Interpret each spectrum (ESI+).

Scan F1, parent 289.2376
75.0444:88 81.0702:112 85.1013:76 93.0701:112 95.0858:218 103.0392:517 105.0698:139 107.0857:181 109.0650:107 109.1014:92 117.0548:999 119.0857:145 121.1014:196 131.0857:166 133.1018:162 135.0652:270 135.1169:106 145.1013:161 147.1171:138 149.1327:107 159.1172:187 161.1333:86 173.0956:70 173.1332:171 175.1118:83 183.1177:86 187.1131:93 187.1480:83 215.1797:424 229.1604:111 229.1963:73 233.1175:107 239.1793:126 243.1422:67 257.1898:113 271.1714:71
Likely formula C16H32O4 ([M+H]+, ion C16H33O4+). Retention time: 665 s.
Peaks:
- 187.1480 = C14H19+
- 173.1332 = C13H17+
- 149.1327 = C11H17+
- 147.1171 = C11H15+
- 135.1169 = C10H15+
- 135.0652 = C5H11O4+
- 133.1018 = C10H13+
- 131.0857 = C10H11+
- 121.1014 = C9H13+
- 119.0857 = C9H11+
- 117.0548 = C5H9O3+
- 109.1014 = C8H13+
- 109.0650 = C7H9O+
- 107.0857 = C8H11+
- 105.0698 = C8H9+
- 103.0392 = C4H7O3+
- 95.0858 = C7H11+
- 93.0701 = C7H9+
- 85.1013 = C6H13+
- 81.0702 = C6H9+
- 75.0444 = C3H7O2+

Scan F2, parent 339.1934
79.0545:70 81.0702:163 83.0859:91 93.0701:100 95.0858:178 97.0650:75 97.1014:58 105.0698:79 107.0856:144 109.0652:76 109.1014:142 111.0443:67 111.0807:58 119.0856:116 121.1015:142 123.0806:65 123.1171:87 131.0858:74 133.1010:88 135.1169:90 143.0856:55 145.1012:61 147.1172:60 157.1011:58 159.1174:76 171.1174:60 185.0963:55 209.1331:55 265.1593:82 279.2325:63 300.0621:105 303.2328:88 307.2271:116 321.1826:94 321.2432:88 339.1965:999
Precursor loses H2O to 321.1826. Candidate ion formulas, none certain: C15H32O6P+, score 0.75; C20H28NaO3+, score 0.18. The first would be C15H31O6P as [M+H]+. If C15H32O6P+: main product ions: 321.1826 C15H30O5P+, 185.0963 C13H13O+, 171.1174 C13H15+, 159.1174 C12H15+, 157.1011 C12H13+, 147.1172 C11H15+, 143.0856 C11H11+, 135.1169 C10H15+, 133.1010 C10H13+, 131.0858 C10H11+, 123.1171 C9H15+, 123.0806 C8H11O+, 121.1015 C9H13+, 119.0856 C9H11+, 111.0807 C7H11O+, 111.0443 C6H7O2+, 109.1014 C8H13+, 109.0652 C7H9O+, 107.0856 C8H11+, 105.0698 C8H9+, 97.1014 C7H13+, 97.0650 C6H9O+, 95.0858 C7H11+, 93.0701 C7H9+, 83.0859 C6H11+, 81.0702 C6H9+, 79.0545 C6H7+. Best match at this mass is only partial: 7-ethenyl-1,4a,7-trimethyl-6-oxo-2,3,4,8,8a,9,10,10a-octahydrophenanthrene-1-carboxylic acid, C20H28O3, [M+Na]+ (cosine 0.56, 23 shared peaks). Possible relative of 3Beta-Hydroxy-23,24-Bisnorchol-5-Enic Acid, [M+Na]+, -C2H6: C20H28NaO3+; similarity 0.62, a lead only. Retention time: 629 s.

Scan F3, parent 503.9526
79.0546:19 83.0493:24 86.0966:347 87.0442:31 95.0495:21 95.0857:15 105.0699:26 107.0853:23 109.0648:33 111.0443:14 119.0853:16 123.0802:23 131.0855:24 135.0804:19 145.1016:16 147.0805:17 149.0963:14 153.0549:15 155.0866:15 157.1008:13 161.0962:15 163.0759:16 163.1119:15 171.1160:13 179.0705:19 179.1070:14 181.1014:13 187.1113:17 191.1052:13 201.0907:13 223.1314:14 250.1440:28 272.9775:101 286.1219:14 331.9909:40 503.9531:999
Fragments with one fitting formula: 135.0804 C9H11O+, 131.0855 C10H11+, 123.0802 C8H11O+, 109.0648 C7H9O+, 107.0853 C8H11+, 105.0699 C8H9+, 95.0495 C6H7O+, 87.0442 C4H7O2+, 86.0966 C5H12N+, 83.0493 C5H7O+, 79.0546 C6H7+. Often a marker: 86.0966 (leucine or isoleucine immonium); isomers are possible. Formula: undetermined. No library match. Retention time: 387 s.

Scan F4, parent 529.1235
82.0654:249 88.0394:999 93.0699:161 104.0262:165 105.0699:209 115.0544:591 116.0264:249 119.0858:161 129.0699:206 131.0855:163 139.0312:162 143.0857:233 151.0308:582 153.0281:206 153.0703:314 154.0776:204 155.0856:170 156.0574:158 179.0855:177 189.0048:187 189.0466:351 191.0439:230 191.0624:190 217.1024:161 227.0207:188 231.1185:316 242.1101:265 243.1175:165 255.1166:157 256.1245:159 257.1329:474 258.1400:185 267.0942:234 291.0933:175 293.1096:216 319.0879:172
Fragments with one fitting formula: 155.0856 C12H11+, 153.0703 C12H9+, 143.0857 C11H11+, 131.0855 C10H11+, 129.0699 C10H9+, 119.0858 C9H11+, 115.0544 C9H7+, 105.0699 C8H9+, 93.0699 C7H9+, 88.0394 C3H6NO2+, 82.0654 C5H8N+. Formula: undetermined. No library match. Retention time: 597 s.

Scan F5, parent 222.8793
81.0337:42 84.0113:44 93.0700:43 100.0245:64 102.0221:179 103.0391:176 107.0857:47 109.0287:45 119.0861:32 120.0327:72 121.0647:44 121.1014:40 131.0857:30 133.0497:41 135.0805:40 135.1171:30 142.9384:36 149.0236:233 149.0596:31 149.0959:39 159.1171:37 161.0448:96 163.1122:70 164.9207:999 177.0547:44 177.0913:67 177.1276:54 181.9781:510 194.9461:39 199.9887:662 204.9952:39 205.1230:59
Formula: undetermined. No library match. Retention time: 51 s.

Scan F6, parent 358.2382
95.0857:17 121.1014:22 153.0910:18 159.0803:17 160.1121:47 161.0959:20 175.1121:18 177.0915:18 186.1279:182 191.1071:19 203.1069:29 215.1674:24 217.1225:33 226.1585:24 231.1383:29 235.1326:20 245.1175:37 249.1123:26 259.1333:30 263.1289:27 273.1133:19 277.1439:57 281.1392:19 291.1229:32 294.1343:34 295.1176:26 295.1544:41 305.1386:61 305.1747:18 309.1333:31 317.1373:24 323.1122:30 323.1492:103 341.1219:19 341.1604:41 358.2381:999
Ion formula probably C22H32NO3+. Retention time: 354 s.

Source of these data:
Source given for the study: environmental samples
Instrument: Q Exactive
Method: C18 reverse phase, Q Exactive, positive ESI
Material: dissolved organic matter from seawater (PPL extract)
Extract: solid phase extraction (PPL), methanol
Data set: Lab ETNP 2017 and 2018
